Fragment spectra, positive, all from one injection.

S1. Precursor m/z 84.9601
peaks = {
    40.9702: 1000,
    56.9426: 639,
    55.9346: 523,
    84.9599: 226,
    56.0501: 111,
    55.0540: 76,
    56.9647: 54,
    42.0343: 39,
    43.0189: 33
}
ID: Reads as inorganic or metal-containing ion. (p = 0.80).

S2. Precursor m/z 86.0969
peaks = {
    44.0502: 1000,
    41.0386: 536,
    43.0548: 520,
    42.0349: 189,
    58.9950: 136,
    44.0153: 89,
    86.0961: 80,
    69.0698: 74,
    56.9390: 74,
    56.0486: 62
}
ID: Ion formula probably C5H12N+. This spectrum alone may not be enough to confirm it. (p = 0.66).
Assigned peaks: 41.0386 C3H5+ (C2H7N lost); 43.0548 C3H7+ (C2H5N lost); 44.0502 C2H6N+ (C3H6 lost); 56.0486 C3H6N+ (C2H6 lost); 69.0698 C5H9+ (NH3 lost); 86.0961 precursor

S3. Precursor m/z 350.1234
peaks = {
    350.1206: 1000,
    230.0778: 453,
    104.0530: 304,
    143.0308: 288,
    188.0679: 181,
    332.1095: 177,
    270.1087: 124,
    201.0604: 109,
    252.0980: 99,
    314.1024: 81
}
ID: Ion C15H21NNaO7+, likely [M+Na]+ of C15H21NO7; structure open. (p = 0.74).
Assigned peaks: 143.0308 C4H8NaO4+; 188.0679 C9H11NNaO2+; 230.0778 C11H13NNaO3+; 252.0980 C13H16O5+•; 270.1087 C14H17NNaO3+ (CH4O4 lost); 332.1095 C15H19NNaO6+ (H2O lost); 350.1206 precursor

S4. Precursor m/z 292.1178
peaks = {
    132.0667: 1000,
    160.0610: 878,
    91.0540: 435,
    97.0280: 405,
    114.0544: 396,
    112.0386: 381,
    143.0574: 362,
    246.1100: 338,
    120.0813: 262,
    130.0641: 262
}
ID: Losses from the precursor: C6H10O5 to 130.0641. Small ions: 120.0813 C8H10N+, 114.0544 C5H8NO2+, 112.0386 C5H6NO2+, 91.0540 C7H7+. Often a marker: 120.0813 (phenylalanine immonium), 91.0540 (benzyl or tropylium); isomers are possible.

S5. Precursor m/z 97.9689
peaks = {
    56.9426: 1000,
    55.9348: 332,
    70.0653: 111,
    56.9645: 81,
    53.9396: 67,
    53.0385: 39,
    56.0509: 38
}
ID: Reads as inorganic or metal-containing ion. (p = 0.80).

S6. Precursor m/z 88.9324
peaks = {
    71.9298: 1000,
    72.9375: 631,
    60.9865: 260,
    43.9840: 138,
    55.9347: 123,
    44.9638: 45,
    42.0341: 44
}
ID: Reads as inorganic or metal-containing ion. (p = 0.80).

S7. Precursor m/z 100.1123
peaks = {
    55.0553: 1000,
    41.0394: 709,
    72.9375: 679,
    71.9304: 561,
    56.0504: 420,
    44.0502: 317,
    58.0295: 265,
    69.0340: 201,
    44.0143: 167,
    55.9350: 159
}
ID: The ion is C6H14N+. This scan alone may not settle the call.

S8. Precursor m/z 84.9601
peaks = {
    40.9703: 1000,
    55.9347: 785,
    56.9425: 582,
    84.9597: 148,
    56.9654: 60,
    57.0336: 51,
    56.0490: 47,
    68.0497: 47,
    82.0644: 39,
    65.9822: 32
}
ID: Reads as inorganic or metal-containing ion. (p = 0.80).

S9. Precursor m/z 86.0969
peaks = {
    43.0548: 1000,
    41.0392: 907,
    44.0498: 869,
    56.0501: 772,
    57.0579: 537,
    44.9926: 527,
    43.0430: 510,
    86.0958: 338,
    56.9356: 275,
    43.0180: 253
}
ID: Ion C5H12N+, likely [M+H]+ of C5H11N; structure open. (p = 0.82).
Assigned peaks: 41.0392 C3H5+ (C2H7N lost); 43.0548 C3H7+ (C2H5N lost); 44.0498 C2H6N+ (C3H6 lost); 56.0501 C3H6N+ (C2H6 lost); 86.0958 precursor
Possible structures for C5H11N [M+H]+ (probability): 1-propylaziridine, CCCN1CC1 0.05; 3-methylbutan-1-imine, CC(C)CC=N 0.05; pentan-2-imine, CCCC(C)=N 0.04; other 0.86

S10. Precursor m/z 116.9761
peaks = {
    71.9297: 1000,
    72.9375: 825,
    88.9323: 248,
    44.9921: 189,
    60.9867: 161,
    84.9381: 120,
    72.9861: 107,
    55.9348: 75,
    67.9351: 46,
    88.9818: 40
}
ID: Reads as inorganic or metal-containing ion. (p = 0.80).

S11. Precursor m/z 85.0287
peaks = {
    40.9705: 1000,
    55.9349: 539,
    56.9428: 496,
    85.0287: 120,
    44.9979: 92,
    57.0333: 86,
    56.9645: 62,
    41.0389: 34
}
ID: Ion formula probably C4H5O2+. This spectrum alone may not be enough to confirm it. Much of the strong signal is not assigned to this ion.

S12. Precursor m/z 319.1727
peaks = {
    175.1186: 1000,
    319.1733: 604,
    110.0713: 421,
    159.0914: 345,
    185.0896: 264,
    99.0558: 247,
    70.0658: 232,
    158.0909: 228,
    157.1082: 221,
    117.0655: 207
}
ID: Ion formula probably C11H23N6O5+. (p = 0.52).
Assigned peaks: 70.0658 C4H8N+; 99.0558 C4H7N2O+; 110.0713 C5H8N3+; 117.0655 C4H9N2O2+; 157.1082 C6H13N4O+; 175.1186 C6H15N4O2+; 185.0896 C6H11N5O2+•; 319.1733 precursor
Possible structures for C11H22N6O5 [M+H]+ (probability): Gly-Ser-Arg, NCC(=O)NC(CO)C(=O)NC(CCCN=C(N)N)C(=O)O 0.13; Ser-Gly-Arg, NC(N)=NCCCC(NC(=O)CNC(=O)C(N)CO)C(=O)O 0.08; other 0.79

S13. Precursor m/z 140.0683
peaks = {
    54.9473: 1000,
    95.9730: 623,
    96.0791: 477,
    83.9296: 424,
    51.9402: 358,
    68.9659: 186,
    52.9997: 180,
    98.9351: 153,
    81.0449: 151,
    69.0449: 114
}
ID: Losses from the precursor: CO2 to 96.0791. Small ions: 81.0449 C4H5N2+, 69.0449 C3H5N2+.

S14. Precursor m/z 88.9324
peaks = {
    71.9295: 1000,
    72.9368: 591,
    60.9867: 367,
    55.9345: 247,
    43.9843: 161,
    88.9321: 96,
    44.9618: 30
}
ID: Reads as inorganic or metal-containing ion. (p = 0.80).

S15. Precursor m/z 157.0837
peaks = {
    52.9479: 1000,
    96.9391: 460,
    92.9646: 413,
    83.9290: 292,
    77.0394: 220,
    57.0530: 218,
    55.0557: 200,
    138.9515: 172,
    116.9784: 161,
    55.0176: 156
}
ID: Small ions: 55.0176 C3H3O+.

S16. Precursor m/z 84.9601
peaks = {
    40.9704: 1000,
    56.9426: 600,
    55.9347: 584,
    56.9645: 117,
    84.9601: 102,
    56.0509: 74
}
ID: Reads as inorganic or metal-containing ion. (p = 0.80).

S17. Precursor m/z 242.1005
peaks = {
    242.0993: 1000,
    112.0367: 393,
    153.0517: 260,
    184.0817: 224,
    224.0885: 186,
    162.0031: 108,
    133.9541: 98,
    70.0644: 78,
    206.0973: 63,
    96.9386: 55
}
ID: [M+Na]+ of C9H17NO5; best candidate, uncertain: pantothenic acid, CC(C)(CO)C(O)C(=O)NCCC(=O)O. (p = 0.64).
Assigned peaks: 70.0644 C4H8N+; 112.0367 C3H7NNaO2+; 153.0517 C6H10NaO3+ (C3H7NO2 lost); 224.0885 C9H15NNaO4+ (H2O lost); 242.0993 precursor
Possible structures for C9H17NO5 [M+Na]+ (probability): pantothenic acid, CC(C)(CO)C(O)C(=O)NCCC(=O)O 0.64; other 0.36

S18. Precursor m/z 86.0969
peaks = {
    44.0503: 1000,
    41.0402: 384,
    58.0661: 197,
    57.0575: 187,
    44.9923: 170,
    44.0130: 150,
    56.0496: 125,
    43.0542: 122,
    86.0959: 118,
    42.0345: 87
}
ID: Losses from the precursor: C2H4 to 58.0661, C3H6 to 44.0503. Small ions: 56.0496 C3H6N+, 43.0542 C3H7+.

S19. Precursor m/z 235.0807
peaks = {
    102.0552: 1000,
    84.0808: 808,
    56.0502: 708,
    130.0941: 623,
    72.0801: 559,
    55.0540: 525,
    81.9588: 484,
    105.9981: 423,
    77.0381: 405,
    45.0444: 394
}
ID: Small ions: 102.0552 C4H8NO2+, 84.0808 C5H10N+, 72.0801 C4H10N+, 55.0540 C4H7+. Often a marker: 84.0808 (lysine or pipecolate immonium); isomers are possible.

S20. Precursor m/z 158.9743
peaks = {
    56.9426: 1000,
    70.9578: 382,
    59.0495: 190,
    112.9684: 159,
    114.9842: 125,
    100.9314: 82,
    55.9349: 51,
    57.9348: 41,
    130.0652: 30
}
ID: Reads as inorganic or metal-containing ion. (p = 0.80).

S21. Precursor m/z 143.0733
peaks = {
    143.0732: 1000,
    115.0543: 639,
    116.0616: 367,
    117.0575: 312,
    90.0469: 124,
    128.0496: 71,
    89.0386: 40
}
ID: Losses from the precursor: HCN to 116.0616. Small ions: 128.0496 C9H6N+, 115.0543 C9H7+, 89.0386 C7H5+.

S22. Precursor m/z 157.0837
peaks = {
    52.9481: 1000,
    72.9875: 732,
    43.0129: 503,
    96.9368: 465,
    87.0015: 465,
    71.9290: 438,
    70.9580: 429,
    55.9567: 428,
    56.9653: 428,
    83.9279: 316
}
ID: No confident match or formula.

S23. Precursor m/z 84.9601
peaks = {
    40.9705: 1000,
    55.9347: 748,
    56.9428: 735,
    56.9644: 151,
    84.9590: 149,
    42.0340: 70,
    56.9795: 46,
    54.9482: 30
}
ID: Reads as inorganic or metal-containing ion. (p = 0.80).

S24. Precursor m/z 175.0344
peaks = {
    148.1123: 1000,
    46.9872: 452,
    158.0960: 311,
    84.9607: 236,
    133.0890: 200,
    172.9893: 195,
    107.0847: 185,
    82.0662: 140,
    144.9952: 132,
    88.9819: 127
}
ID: Unassigned.

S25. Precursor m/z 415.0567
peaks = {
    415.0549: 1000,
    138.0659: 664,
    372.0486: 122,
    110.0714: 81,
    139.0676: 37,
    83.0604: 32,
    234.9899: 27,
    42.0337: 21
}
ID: Small ions: 138.0659 C6H8N3O+, 110.0714 C5H8N3+.

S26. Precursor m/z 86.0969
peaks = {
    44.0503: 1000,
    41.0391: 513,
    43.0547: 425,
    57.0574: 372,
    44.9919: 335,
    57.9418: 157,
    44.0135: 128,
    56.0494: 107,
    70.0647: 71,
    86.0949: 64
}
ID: Ion C5H12N+, likely [M+H]+ of C5H11N; structure open. This scan alone may not settle the call. (p = 0.82).
Assigned peaks: 41.0391 C3H5+ (C2H7N lost); 43.0547 C3H7+ (C2H5N lost); 44.0503 C2H6N+ (C3H6 lost); 56.0494 C3H6N+ (C2H6 lost); 70.0647 C4H8N+ (CH4 lost)
Possible structures for C5H11N [M+H]+ (probability): 1-propylaziridine, CCCN1CC1 0.05; 3-methylbutan-1-imine, CC(C)CC=N 0.04; pentan-2-imine, CCCC(C)=N 0.04; other 0.87

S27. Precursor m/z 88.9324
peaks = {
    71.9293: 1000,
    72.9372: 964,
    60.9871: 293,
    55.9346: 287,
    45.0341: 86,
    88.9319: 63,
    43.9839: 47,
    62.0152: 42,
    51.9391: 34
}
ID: Reads as inorganic or metal-containing ion. (p = 0.80).

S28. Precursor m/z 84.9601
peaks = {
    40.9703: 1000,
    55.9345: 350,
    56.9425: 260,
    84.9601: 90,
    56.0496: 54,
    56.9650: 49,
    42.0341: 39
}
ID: Reads as inorganic or metal-containing ion. (p = 0.80).

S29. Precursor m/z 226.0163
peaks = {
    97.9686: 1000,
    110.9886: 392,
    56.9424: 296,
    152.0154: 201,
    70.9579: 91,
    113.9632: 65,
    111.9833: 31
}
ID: Reads as inorganic or metal-containing ion. (p = 0.80).

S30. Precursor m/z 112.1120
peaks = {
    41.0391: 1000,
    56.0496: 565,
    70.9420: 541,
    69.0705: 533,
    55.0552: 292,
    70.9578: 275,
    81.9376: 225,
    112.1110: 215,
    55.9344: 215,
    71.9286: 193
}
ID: Losses from the precursor: C4H8 to 56.0496. Small ions: 56.0496 C3H6N+, 41.0391 C3H5+.

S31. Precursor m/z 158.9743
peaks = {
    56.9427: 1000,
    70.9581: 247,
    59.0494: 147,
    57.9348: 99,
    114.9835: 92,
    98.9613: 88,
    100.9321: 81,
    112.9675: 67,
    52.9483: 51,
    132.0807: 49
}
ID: Reads as inorganic or metal-containing ion. (p = 0.80).

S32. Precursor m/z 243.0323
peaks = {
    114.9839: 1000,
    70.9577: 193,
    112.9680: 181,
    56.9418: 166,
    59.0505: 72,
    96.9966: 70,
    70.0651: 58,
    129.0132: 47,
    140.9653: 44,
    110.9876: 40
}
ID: Reads as inorganic or metal-containing ion. (p = 0.80).

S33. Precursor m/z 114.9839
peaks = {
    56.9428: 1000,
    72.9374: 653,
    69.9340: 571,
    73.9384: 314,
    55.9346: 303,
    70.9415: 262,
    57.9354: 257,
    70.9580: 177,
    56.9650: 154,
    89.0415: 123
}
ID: Reads as inorganic or metal-containing ion. (p = 0.80).

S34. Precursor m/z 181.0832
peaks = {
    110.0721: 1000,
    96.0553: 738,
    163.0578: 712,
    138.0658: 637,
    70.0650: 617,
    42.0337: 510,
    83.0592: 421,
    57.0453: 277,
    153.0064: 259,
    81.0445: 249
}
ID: Small ions: 138.0658 C6H8N3O+, 96.0553 C4H6N3+, 70.0650 C4H8N+, 57.0453 C2H5N2+, 42.0337 C2H4N+. Often a marker: 70.0650 (proline immonium); isomers are possible.

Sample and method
Organism or sample type: Homo sapiens
Instrument: 6545 Q-TOF LC/MS
Sample metadata: dose: 15 uL injection
Dataset: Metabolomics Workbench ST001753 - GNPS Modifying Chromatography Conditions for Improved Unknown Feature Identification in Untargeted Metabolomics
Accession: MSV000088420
